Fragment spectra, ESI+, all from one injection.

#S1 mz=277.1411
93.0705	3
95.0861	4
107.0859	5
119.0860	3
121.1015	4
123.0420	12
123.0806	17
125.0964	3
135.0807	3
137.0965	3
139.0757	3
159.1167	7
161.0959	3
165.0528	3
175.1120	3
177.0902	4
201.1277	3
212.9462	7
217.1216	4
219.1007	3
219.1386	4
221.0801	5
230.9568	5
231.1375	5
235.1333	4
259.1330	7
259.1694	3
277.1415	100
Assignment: Ion C14H22NaO4+, likely [M+Na]+ of C14H22O4; structure open. RT = 494 s.
Fragment ions: 93.0705: C7H9+; 95.0861: C7H11+; 107.0859: C8H11+; 119.0860: C9H11+; 123.0420: C5H8NaO2+; 125.0964: C8H13O+; 139.0757: C8H11O2+; 159.1167: C12H15+; 161.0959: C11H13O+; 165.0528: C7H10NaO3+; 175.1120: C12H15O+; 177.0902: C9H14NaO2+; 201.1277: C14H17O+; 217.1216: C12H18NaO2+; 219.1007: C11H16NaO3+; 219.1386: C14H19O2+; 221.0801: C10H14NaO4+; 235.1333: C14H19O3+; 277.1415: C14H22NaO4+ (precursor)

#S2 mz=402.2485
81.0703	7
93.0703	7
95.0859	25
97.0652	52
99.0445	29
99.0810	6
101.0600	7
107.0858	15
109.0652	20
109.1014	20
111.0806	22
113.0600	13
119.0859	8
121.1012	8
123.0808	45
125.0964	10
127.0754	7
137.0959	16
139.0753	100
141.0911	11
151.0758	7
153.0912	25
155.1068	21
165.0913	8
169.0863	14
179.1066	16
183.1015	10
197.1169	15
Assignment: Best ion formula, uncertain: C20H36NO7+. RT = 492 s.
Fragment ions: 81.0703: C6H9+; 93.0703: C7H9+; 95.0859: C7H11+; 97.0652: C6H9O+; 99.0445: C5H7O2+; 99.0810: C6H11O+; 101.0600: C5H9O2+; 107.0858: C8H11+; 109.0652: C7H9O+; 109.1014: C8H13+; 111.0806: C7H11O+; 113.0600: C6H9O2+; 119.0859: C9H11+; 125.0964: C8H13O+; 127.0754: C7H11O2+; 139.0753: C8H11O2+; 141.0911: C8H13O2+; 151.0758: C9H11O2+; 153.0912: C9H13O2+; 155.1068: C9H15O2+; 165.0913: C10H13O2+; 169.0863: C9H13O3+; 179.1066: C11H15O2+; 183.1015: C10H15O3+; 197.1169: C11H17O3+

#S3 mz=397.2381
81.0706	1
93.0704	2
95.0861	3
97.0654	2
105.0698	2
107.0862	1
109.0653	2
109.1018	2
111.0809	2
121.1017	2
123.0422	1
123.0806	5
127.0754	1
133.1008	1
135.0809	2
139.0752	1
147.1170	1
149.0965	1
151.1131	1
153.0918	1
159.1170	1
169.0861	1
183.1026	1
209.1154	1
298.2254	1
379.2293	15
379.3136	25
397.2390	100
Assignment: Losses from the precursor: H2O to 379.2293. Fragments with one fitting formula: 159.1170 C12H15+, 153.0918 C9H13O2+, 147.1170 C11H15+, 111.0809 C7H11O+, 109.1018 C8H13+, 109.0653 C7H9O+, 107.0862 C8H11+, 105.0698 C8H9+, 97.0654 C6H9O+, 95.0861 C7H11+, 93.0704 C7H9+, 81.0706 C6H9+. No formula scored well. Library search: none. RT = 494 s

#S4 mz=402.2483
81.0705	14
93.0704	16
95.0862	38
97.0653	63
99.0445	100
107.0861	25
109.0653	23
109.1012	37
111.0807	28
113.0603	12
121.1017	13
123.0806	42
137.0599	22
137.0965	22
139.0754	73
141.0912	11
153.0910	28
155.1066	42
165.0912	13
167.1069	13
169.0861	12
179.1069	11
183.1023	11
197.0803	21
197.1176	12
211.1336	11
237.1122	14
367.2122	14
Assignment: Best ion formula, uncertain: C20H36NO7+. RT = 502 s.
Fragment ions: 81.0705: C6H9+; 93.0704: C7H9+; 95.0862: C7H11+; 97.0653: C6H9O+; 99.0445: C5H7O2+; 107.0861: C8H11+; 109.0653: C7H9O+; 109.1012: C8H13+; 111.0807: C7H11O+; 113.0603: C6H9O2+; 137.0599: C8H9O2+; 139.0754: C8H11O2+; 141.0912: C8H13O2+; 153.0910: C9H13O2+; 155.1066: C9H15O2+; 165.0912: C10H13O2+; 167.1069: C10H15O2+; 169.0861: C9H13O3+; 179.1069: C11H15O2+; 183.1023: C10H15O3+; 197.1176: C11H17O3+; 211.1336: C12H19O3+; 367.2122: C20H31O6+

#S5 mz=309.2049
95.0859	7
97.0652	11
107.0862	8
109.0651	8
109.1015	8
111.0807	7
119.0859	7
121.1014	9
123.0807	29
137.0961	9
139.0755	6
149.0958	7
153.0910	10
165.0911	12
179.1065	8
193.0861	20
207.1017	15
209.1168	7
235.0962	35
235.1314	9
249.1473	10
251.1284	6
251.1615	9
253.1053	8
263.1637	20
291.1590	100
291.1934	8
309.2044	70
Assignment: Losses from the precursor: C2H6O to 263.1637. Fragments with one fitting formula: 119.0859 C9H11+, 111.0807 C7H11O+, 109.1015 C8H13+, 109.0651 C7H9O+, 107.0862 C8H11+, 97.0652 C6H9O+, 95.0859 C7H11+. No formula scored well. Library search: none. RT = 497 s

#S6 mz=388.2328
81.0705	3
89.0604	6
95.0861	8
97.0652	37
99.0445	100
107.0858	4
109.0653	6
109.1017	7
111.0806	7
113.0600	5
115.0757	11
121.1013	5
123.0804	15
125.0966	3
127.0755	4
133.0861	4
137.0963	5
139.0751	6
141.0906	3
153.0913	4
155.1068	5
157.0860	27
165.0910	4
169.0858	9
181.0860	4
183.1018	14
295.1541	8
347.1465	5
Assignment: Best ion formula, uncertain: C19H34NO7+. RT = 499 s.
Fragment ions: 89.0604: C4H9O2+; 95.0861: C7H11+; 97.0652: C6H9O+; 99.0445: C5H7O2+; 109.0653: C7H9O+; 109.1017: C8H13+; 111.0806: C7H11O+; 113.0600: C6H9O2+; 115.0757: C6H11O2+; 127.0755: C7H11O2+; 139.0751: C8H11O2+; 153.0913: C9H13O2+; 155.1068: C9H15O2+; 157.0860: C8H13O3+; 165.0910: C10H13O2+; 169.0858: C9H13O3+; 181.0860: C10H13O3+; 183.1018: C10H15O3+; 295.1541: C16H23O5+

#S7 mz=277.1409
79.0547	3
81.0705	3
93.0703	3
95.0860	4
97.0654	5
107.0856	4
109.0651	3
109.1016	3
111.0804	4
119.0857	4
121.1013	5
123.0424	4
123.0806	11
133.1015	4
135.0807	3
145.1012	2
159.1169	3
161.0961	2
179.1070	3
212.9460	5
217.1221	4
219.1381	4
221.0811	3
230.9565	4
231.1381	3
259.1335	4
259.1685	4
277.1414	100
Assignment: Ion C14H22NaO4+, likely [M+Na]+ of C14H22O4; structure open. This scan alone may not settle the call. RT = 500 s.
Fragment ions: 79.0547: C6H7+; 81.0705: C6H9+; 93.0703: C7H9+; 95.0860: C7H11+; 97.0654: C6H9O+; 107.0856: C8H11+; 109.0651: C7H9O+; 109.1016: C8H13+; 111.0804: C7H11O+; 119.0857: C9H11+; 123.0424: C5H8NaO2+; 145.1012: C11H13+; 159.1169: C12H15+; 161.0961: C11H13O+; 179.1070: C11H15O2+; 217.1221: C14H17O2+; 219.1381: C14H19O2+; 277.1414: C14H22NaO4+ (precursor)

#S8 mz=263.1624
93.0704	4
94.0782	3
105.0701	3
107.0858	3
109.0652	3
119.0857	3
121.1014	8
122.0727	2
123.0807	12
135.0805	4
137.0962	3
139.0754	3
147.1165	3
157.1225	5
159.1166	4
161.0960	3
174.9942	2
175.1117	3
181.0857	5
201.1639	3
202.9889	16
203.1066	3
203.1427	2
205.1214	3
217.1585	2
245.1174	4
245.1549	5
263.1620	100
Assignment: Ion C14H24NaO3+, likely [M+Na]+ of C14H24O3; structure open. This ion alone may not settle the call. RT = 493 s.
Fragment ions: 93.0704: C7H9+; 105.0701: C8H9+; 107.0858: C8H11+; 109.0652: C7H9O+; 119.0857: C9H11+; 122.0727: C8H10O+•; 139.0754: C8H11O2+; 147.1165: C11H15+; 157.1225: C9H17O2+; 159.1166: C12H15+; 161.0960: C11H13O+; 175.1117: C12H15O+; 203.1427: C14H19O+; 205.1214: C11H18NaO2+; 263.1620: C14H24NaO3+ (precursor)

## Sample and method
Instrument: Q Exactive
Sample metadata: run type: blank; method: IODA acquisition, positive mode
Project: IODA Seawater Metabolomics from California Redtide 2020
